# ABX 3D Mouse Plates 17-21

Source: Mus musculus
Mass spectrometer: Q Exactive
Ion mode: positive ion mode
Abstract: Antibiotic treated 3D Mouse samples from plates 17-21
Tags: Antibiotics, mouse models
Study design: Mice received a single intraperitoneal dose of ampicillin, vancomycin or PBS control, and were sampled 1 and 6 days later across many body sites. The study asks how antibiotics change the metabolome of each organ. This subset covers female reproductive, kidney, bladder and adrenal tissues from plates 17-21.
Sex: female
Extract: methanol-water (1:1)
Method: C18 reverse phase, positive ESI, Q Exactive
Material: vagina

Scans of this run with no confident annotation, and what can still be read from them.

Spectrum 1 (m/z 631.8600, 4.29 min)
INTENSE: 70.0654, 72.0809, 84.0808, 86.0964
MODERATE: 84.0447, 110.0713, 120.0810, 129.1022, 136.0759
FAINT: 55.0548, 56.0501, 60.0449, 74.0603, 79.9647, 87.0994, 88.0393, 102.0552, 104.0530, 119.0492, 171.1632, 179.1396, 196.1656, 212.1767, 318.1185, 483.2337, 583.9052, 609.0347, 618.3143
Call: Fragments with one fitting formula: 136.0759 C8H10NO+, 129.1022 C6H13N2O+, 120.0810 C8H10N+, 110.0713 C5H8N3+, 102.0552 C4H8NO2+, 86.0964 C5H12N+, 84.0808 C5H10N+, 84.0447 C4H6NO+, 74.0603 C3H8NO+, 72.0809 C4H10N+, 70.0654 C4H8N+, 60.0449 C2H6NO+. Often a marker: 136.0759 (tyrosine immonium), 120.0810 (phenylalanine immonium), 110.0713 (histidine immonium); isomers are possible.

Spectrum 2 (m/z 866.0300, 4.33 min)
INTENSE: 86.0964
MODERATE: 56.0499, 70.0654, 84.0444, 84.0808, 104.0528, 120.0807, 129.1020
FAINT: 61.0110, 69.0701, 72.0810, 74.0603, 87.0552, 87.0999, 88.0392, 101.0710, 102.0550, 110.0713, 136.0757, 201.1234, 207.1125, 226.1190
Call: Fragments with one fitting formula: 136.0757 C8H10NO+, 129.1020 C6H13N2O+, 120.0807 C8H10N+, 110.0713 C5H8N3+, 102.0550 C4H8NO2+, 101.0710 C4H9N2O+, 88.0392 C3H6NO2+, 87.0552 C3H7N2O+, 86.0964 C5H12N+, 84.0808 C5H10N+, 84.0444 C4H6NO+, 74.0603 C3H8NO+, 72.0810 C4H10N+, 70.0654 C4H8N+, 69.0701 C5H9+, 56.0499 C3H6N+. Often a marker: 120.0807 (phenylalanine immonium), 86.0964 (leucine or isoleucine immonium), 84.0808 (lysine or pipecolate immonium); isomers are possible.

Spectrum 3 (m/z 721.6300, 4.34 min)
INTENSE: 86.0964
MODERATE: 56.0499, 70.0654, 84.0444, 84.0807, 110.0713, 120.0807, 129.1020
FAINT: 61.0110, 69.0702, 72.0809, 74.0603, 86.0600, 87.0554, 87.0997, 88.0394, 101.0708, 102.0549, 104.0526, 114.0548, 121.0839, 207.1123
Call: Fragments with one fitting formula: 129.1020 C6H13N2O+, 120.0807 C8H10N+, 114.0548 C5H8NO2+, 110.0713 C5H8N3+, 102.0549 C4H8NO2+, 101.0708 C4H9N2O+, 88.0394 C3H6NO2+, 87.0554 C3H7N2O+, 86.0964 C5H12N+, 86.0600 C4H8NO+, 84.0807 C5H10N+, 84.0444 C4H6NO+, 74.0603 C3H8NO+, 72.0809 C4H10N+, 70.0654 C4H8N+, 69.0702 C5H9+, 56.0499 C3H6N+. Often a marker: 120.0807 (phenylalanine immonium), 110.0713 (histidine immonium), 86.0964 (leucine or isoleucine immonium); isomers are possible.
